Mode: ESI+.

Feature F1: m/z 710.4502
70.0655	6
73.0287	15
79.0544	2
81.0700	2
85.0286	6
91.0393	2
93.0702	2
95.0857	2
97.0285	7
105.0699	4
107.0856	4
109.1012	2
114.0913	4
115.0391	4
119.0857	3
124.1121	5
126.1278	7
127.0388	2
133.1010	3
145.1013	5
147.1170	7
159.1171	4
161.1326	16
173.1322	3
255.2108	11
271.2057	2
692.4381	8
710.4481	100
Tentatively CC1CCC2(NC1)OC1CC3C4CCC5CC(OC6OC(CO)C(OC7OCC(O)C(O)C7O)C(O)C6O)CCC5(C)C4CCC3(C)C1C2C or a related isomer (C38H63NO11, [M+H]+). Likely class: Steroids and steroid derivatives. tR 8.6 min.
Assigned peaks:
- 710.4481: C38H64NO11+ (precursor)
- 692.4381: C38H62NO10+ (loss of H2O)
- 271.2057: C19H27O+
- 255.2108: C19H27+
- 173.1322: C13H17+
- 161.1326: C12H17+
- 159.1171: C12H15+
- 147.1170: C11H15+
- 145.1013: C11H13+
- 133.1010: C10H13+
- 127.0388: C6H7O3+
- 126.1278: C8H16N+
- 124.1121: C8H14N+
- 119.0857: C9H11+
- 115.0391: C5H7O3+
- 114.0913: C6H12NO+
- 109.1012: C8H13+
- 107.0856: C8H11+
- 105.0699: C8H9+
- 97.0285: C5H5O2+
- 95.0857: C7H11+
- 93.0702: C7H9+
- 91.0393: C3H7O3+
- 85.0286: C4H5O2+
- 81.0700: C6H9+
- 79.0544: C6H7+
- 73.0287: C3H5O2+
- 70.0655: C4H8N+
Chance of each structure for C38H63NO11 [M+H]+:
- CC1CCC2(NC1)OC1CC3C4CCC5CC(OC6OC(CO)C(OC7OCC(O)C(O)C7O)C(O)C6O)CCC5(C)C4CCC3(C)C1C2C (0.33)
- CC1CCC2(NC1)OC1CC3C4CCC5CC(OC6OC(CO)C(O)C(OC7OCC(O)C(O)C7O)C6O)CCC5(C)C4CCC3(C)C1C2C (0.04)
- CC1CCC2(NC1)OC1CC3C4CCC5CC(OC6OC(COC7OCC(O)C(O)C7O)C(O)C(O)C6O)CCC5(C)C4CCC3(C)C1C2C (0.03)
- other (0.60)

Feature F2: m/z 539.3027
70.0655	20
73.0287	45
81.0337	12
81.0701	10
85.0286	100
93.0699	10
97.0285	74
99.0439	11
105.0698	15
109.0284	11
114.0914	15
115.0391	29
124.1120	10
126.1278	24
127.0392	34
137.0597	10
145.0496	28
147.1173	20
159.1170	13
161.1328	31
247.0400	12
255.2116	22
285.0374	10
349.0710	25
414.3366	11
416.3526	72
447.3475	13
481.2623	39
By mass alone: 161.1328 C12H17+, 159.1170 C12H15+, 147.1173 C11H15+, 127.0392 C6H7O3+, 126.1278 C8H16N+, 124.1120 C8H14N+, 115.0391 C5H7O3+, 114.0914 C6H12NO+, 109.0284 C6H5O2+, 105.0698 C8H9+, 99.0439 C5H7O2+, 97.0285 C5H5O2+, 93.0699 C7H9+, 85.0286 C4H5O2+, 81.0701 C6H9+, 81.0337 C5H5O+, 73.0287 C3H5O2+, 70.0655 C4H8N+. Commonly read as 70.0655 (proline immonium), though other structures fit. tR 8.6 min.

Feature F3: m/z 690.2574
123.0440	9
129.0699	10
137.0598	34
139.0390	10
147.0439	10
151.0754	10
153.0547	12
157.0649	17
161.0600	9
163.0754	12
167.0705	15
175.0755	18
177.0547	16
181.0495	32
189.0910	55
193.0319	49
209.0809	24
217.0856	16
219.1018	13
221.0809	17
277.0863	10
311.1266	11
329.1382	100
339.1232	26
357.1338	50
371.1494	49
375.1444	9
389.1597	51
Tentative formulas, best first: C34H44NO12S+ (score 0.51, explains 100%). Under C34H44NO12S+: peaks explained: 389.1597 C21H25O7+, 375.1444 C20H23O7+, 371.1494 C21H23O6+, 357.1338 C20H21O6+, 339.1232 C20H19O5+, 329.1382 C19H21O5+, 311.1266 C19H19O4+, 277.0863 C18H13O3+, 221.0809 C12H13O4+, 219.1018 C13H15O3+, 217.0856 C13H13O3+, 209.0809 C11H13O4+, 193.0319 C10H9O2S+, 189.0910 C12H13O2+, 181.0495 C9H9O4+, 177.0547 C10H9O3+, 175.0755 C11H11O2+, 167.0705 C9H11O3+, 163.0754 C10H11O2+, 161.0600 C10H9O2+, 157.0649 C11H9O+, 153.0547 C8H9O3+, 151.0754 C9H11O2+, 147.0439 C9H7O2+, 139.0390 C7H7O3+, 137.0598 C8H9O2+, 129.0699 C10H9+, 123.0440 C7H7O2+. tR 8.7 min.

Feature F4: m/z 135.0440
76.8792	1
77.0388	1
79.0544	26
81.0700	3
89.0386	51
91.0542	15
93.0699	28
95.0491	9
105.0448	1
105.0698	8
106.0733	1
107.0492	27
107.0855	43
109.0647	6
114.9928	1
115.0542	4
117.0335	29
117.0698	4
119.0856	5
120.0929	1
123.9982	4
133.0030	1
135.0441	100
C8H7O2+; most likely C8H6O2 as [M+H]+. No structure assigned. tR 8.8 min.
Assigned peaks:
- 135.0441: C8H7O2+ (precursor)
- 117.0335: C8H5O+ (loss of H2O)
- 107.0492: C7H7O+ (loss of CO)
- 91.0542: C7H7+ (loss of CO2)
- 89.0386: C7H5+ (loss of CH2O2)
- 79.0544: C6H7+ (loss of C2O2)
Chance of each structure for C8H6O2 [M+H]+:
- Phthalide, O=C1OCc2ccccc21 (0.05)
- cycloocta-2,5,7-triene-1,4-dione, O=c1ccccc(=O)cc1 (0.05)
- 4H-1-benzofuran-2-one, O=C1C=C2CC=CC=C2O1 (0.04)
- Phthalaldehyde, O=Cc1ccccc1C=O (0.03)
- other (0.83)

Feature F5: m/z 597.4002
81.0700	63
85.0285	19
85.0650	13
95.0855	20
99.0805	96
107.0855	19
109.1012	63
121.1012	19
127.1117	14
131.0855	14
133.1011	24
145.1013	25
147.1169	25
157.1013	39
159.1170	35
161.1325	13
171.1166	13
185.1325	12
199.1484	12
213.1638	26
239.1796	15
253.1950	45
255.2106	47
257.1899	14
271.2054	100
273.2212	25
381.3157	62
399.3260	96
C33H57O9+; most likely C33H56O9 as [M+H]+. No structure assigned. Likely class: Steroids and steroid derivatives. tR 8.8 min.
Assigned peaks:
- 399.3260: C27H43O2+
- 273.2212: C19H29O+
- 271.2054: C19H27O+
- 257.1899: C18H25O+
- 255.2106: C19H27+
- 253.1950: C19H25+
- 239.1796: C18H23+
- 213.1638: C16H21+
- 199.1484: C15H19+
- 185.1325: C14H17+
- 171.1166: C13H15+
- 161.1325: C12H17+
- 159.1170: C12H15+
- 157.1013: C12H13+
- 147.1169: C11H15+
- 145.1013: C11H13+
- 133.1011: C10H13+
- 131.0855: C10H11+
- 127.1117: C8H15O+
- 121.1012: C9H13+
- 109.1012: C8H13+
- 107.0855: C8H11+
- 99.0805: C6H11O+
- 95.0855: C7H11+
- 85.0650: C5H9O+
- 85.0285: C4H5O2+
- 81.0700: C6H9+

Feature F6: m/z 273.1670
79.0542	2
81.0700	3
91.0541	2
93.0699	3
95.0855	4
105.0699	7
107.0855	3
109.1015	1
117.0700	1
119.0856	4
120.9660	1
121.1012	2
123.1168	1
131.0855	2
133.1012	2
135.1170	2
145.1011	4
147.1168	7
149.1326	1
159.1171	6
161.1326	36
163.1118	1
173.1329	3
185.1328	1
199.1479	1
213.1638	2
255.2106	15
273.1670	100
Ion formula C12H26NaO5+; adduct and structure open. This ion alone may not settle the call. tR 8.8 min.

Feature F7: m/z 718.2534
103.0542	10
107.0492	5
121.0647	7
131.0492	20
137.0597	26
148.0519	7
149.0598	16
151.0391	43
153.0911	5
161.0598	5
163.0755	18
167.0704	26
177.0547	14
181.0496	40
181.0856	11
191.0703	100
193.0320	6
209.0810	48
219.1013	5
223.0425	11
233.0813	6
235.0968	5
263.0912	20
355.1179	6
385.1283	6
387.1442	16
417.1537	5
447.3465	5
Tentative formulas, best first: C31H44NO18+ (score 0.65, explains 97%); C29H45NNaO18+ (score 0.08, explains 100%). The first would be C31H40O18 as [M+NH4]+. Under C31H44NO18+: main product ions: 417.1537 C22H25O8+, 387.1442 C21H23O7+, 385.1283 C21H21O7+, 355.1179 C20H19O6+, 263.0912 C14H15O5+, 235.0968 C13H15O4+, 233.0813 C13H13O4+, 219.1013 C13H15O3+, 209.0810 C11H13O4+, 191.0703 C11H11O3+, 181.0856 C10H13O3+, 181.0496 C9H9O4+, 177.0547 C10H9O3+, 167.0704 C9H11O3+, 163.0755 C10H11O2+, 161.0598 C10H9O2+, 153.0911 C9H13O2+, 151.0391 C8H7O3+, 149.0598 C9H9O2+, 137.0597 C8H9O2+, 131.0492 C9H7O+, 121.0647 C8H9O+, 107.0492 C7H7O+, 103.0542 C8H7+. tR 8.8 min.

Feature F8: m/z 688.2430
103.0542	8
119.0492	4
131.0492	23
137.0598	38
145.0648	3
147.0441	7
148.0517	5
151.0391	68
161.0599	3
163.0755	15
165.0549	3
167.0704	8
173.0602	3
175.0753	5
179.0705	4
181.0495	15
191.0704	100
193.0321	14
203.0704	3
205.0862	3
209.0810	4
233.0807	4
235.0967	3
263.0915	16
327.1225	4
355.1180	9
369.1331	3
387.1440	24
Ion formula probably C34H42NO12S+. tR 8.8 min.
Assigned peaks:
- 387.1440: C21H23O7+
- 355.1180: C20H19O6+
- 263.0915: C14H15O5+
- 209.0810: C11H13O4+
- 193.0321: C10H9O2S+
- 191.0704: C11H11O3+
- 181.0495: C9H9O4+
- 179.0705: C10H11O3+
- 175.0753: C11H11O2+
- 167.0704: C9H11O3+
- 163.0755: C10H11O2+
- 151.0391: C8H7O3+
- 147.0441: C9H7O2+
- 137.0598: C8H9O2+
- 131.0492: C9H7O+
- 103.0542: C8H7+

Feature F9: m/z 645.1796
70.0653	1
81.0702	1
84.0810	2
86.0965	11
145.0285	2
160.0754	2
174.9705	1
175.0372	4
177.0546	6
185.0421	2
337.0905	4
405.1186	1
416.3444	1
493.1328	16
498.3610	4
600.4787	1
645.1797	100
By mass alone: 86.0965 C5H12N+, 84.0810 C5H10N+, 81.0702 C6H9+, 70.0653 C4H8N+. Commonly read as 86.0965 (leucine or isoleucine immonium), though other structures fit. tR 8.8 min.

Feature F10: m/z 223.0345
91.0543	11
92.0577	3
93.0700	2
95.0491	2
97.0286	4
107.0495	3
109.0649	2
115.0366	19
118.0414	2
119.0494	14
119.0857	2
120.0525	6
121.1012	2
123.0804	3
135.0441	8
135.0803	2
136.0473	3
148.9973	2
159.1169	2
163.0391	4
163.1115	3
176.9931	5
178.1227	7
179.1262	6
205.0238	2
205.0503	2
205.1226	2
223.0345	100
Ion formula probably C5H13NaO6P+. A better scan would help confirm this. tR 8.9 min.

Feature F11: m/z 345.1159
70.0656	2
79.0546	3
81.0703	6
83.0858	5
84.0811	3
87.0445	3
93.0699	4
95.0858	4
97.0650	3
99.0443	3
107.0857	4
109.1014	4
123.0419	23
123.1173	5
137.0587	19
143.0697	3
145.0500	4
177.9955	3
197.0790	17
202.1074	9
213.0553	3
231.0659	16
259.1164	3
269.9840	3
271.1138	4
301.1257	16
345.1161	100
Losses from the precursor: CO2 to 301.1257, C3H2O3 to 259.1164. By mass alone: 123.1173 C9H15+, 109.1014 C8H13+, 107.0857 C8H11+, 99.0443 C5H7O2+, 97.0650 C6H9O+, 95.0858 C7H11+, 93.0699 C7H9+, 87.0445 C4H7O2+, 84.0811 C5H10N+, 83.0858 C6H11+, 81.0703 C6H9+, 79.0546 C6H7+, 70.0656 C4H8N+. tR 9.0 min.

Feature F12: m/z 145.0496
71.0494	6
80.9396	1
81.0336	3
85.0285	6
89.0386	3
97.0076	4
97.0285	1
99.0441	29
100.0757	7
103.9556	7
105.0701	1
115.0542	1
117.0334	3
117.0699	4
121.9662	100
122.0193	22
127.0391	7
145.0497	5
Ion formula C6H9O4+; adduct and structure open. Possibly formed in the source. Some main peaks are unassigned, so the spectrum may be mixed. tR 9.0 min.

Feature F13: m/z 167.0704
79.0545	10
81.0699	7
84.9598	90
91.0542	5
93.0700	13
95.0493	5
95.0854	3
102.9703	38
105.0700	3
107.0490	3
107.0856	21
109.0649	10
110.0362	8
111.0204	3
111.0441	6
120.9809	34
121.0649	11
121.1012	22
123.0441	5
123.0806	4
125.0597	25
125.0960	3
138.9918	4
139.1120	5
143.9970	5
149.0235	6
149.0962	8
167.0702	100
C9H11O3+; most likely C9H10O3 as [M+H]+. No structure assigned. Some main peaks are unassigned, so the spectrum may be mixed. tR 9.0 min.

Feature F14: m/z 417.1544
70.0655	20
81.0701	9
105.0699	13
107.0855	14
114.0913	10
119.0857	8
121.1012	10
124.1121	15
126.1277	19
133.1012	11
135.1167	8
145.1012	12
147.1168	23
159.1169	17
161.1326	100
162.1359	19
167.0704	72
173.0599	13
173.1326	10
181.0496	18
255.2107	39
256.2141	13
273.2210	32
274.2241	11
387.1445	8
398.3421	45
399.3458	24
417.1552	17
By mass alone: 173.1326 C13H17+, 161.1326 C12H17+, 159.1169 C12H15+, 147.1168 C11H15+, 145.1012 C11H13+, 135.1167 C10H15+, 133.1012 C10H13+, 126.1277 C8H16N+, 124.1121 C8H14N+, 121.1012 C9H13+, 119.0857 C9H11+, 114.0913 C6H12NO+, 107.0855 C8H11+, 105.0699 C8H9+, 81.0701 C6H9+, 70.0655 C4H8N+. Commonly read as 70.0655 (proline immonium), though other structures fit. tR 9.1 min.

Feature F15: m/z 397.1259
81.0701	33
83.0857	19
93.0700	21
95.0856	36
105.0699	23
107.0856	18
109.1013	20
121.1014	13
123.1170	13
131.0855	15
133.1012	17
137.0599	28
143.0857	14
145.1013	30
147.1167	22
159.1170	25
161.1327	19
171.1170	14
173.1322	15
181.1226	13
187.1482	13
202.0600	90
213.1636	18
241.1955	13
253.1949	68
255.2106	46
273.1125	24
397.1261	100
Ion formula probably C20H22NaO7+. tR 9.1 min.
Assigned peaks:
- 397.1261: C20H22NaO7+ (precursor)
- 273.1125: C16H17O4+
- 213.1636: C16H21+
- 202.0600: C10H11NaO3+•
- 187.1482: C14H19+
- 181.1226: C11H17O2+
- 173.1322: C13H17+
- 171.1170: C13H15+
- 161.1327: C12H17+
- 159.1170: C12H15+
- 147.1167: C11H15+
- 145.1013: C11H13+
- 143.0857: C11H11+
- 137.0599: C8H9O2+
- 133.1012: C10H13+
- 131.0855: C10H11+
- 123.1170: C9H15+
- 121.1014: C9H13+
- 109.1013: C8H13+
- 107.0856: C8H11+
- 105.0699: C8H9+
- 95.0856: C7H11+
- 93.0700: C7H9+
- 83.0857: C6H11+
- 81.0701: C6H9+

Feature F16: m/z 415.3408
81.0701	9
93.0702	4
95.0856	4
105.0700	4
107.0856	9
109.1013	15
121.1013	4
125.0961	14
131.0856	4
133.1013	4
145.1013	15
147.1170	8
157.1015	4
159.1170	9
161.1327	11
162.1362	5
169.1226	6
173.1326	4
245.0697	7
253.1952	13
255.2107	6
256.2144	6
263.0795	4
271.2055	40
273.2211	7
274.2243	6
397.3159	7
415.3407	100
Ion formula probably C27H44NO2+. What was isolated is the M+1 isotope of that ion. tR 9.1 min.

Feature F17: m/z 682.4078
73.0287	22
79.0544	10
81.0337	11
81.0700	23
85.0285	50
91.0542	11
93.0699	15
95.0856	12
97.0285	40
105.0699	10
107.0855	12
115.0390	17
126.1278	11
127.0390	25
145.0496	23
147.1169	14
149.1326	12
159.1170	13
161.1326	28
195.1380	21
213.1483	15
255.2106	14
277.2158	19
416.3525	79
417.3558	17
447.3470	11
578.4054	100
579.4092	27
Tentative formulas, best first: C36H61NO9P+ (score 0.63, explains 95%). Under C36H61NO9P+: assigned ions: 447.3470 C28H47O4+, 416.3525 C27H46NO2+, 277.2158 C18H29O2+, 255.2106 C19H27+, 213.1483 C12H21O3+, 195.1380 C12H19O2+, 161.1326 C12H17+, 159.1170 C12H15+, 149.1326 C11H17+, 147.1169 C11H15+, 145.0496 C6H9O4+, 127.0390 C6H7O3+, 126.1278 C8H16N+, 115.0390 C5H7O3+, 107.0855 C8H11+, 105.0699 C8H9+, 97.0285 C5H5O2+, 95.0856 C7H11+, 93.0699 C7H9+, 91.0542 C7H7+, 85.0285 C4H5O2+, 81.0700 C6H9+, 81.0337 C5H5O+, 79.0544 C6H7+, 73.0287 C3H5O2+. tR 9.1 min.

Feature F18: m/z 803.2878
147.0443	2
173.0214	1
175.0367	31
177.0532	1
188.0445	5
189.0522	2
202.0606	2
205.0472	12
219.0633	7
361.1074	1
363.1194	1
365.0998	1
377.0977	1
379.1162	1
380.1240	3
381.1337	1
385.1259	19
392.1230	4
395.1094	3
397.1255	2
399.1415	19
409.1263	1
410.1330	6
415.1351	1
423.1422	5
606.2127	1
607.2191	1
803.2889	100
C41H48NaO15+; most likely C41H48O15 as [M+Na]+. No structure assigned. tR 9.2 min.
Assigned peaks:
- 803.2889: C41H48NaO15+ (precursor)
- 410.1330: C21H23NaO7+•
- 399.1415: C20H24NaO7+
- 397.1255: C20H22NaO7+
- 395.1094: C20H20NaO7+
- 392.1230: C21H21NaO6+•
- 385.1259: C19H22NaO7+
- 219.0633: C10H12NaO4+
- 205.0472: C9H10NaO4+
- 189.0522: C9H10NaO3+
- 188.0445: C9H9NaO3+•
- 175.0367: C8H8NaO3+
- 147.0443: C9H7O2+
Chance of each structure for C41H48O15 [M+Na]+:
- COc1cc(C(O)C(CO)Oc2ccc(C(O)C(CO)Oc3c(OC)cc(C4Oc5c(OC)cc(C=CCO)cc5C4CO)cc3OC)cc2OC)ccc1O (in silico) (0.21)
- other (0.79)

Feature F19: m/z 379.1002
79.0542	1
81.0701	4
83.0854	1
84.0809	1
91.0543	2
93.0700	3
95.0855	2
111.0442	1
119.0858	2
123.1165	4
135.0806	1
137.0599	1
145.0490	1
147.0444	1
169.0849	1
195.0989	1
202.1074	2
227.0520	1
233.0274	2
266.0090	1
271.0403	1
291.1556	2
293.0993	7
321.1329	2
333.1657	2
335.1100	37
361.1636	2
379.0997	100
C16H20NaO9+; most likely C16H20O9 as [M+Na]+. No structure assigned. tR 9.3 min.
Assigned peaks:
- 379.0997: C16H20NaO9+ (precursor)
- 335.1100: C15H20NaO7+ (loss of CO2)
- 293.0993: C13H18NaO6+ (loss of C3H2O3)
- 233.0274: C6H10NaO8+
- 123.1165: C9H15+
- 119.0858: C9H11+
- 95.0855: C7H11+
- 93.0700: C7H9+
- 91.0543: C7H7+
- 81.0701: C6H9+
- 79.0542: C6H7+
Chance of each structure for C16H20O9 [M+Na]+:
- O=C(O)CC(=O)OCC1OC(OCc2ccccc2)C(O)C(O)C1O (0.49)
- other (0.51)

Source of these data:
Organism or sample type: Solanum lycopersicum
Instrument: Q Exactive
Sample: time: 2 days post planting; method: Scherzo column, positive ESI, Q Exactive; material: Seedling; extract: methanol-water (1:1)
Project: Tomato Endophyte Positive Mode
Keywords: Tomato, Endophyte
